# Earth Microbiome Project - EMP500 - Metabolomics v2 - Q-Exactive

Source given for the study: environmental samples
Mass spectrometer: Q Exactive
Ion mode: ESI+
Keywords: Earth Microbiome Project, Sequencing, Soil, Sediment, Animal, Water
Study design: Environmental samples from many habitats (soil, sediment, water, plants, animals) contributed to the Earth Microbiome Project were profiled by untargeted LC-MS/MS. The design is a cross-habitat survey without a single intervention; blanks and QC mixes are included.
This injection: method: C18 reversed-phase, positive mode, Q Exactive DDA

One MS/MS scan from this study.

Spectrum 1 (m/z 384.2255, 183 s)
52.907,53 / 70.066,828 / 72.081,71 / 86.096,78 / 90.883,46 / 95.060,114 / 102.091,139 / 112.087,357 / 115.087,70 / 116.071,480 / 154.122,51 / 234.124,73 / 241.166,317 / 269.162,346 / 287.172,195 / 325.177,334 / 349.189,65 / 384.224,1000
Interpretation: Small ions: 116.071 C5H10NO2+, 115.087 C5H11N2O+, 112.087 C5H10N3+, 102.091 C5H12NO+, 95.060 C5H7N2+, 86.096 C5H12N+, 72.081 C4H10N+, 70.066 C4H8N+. Formula: undetermined. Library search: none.
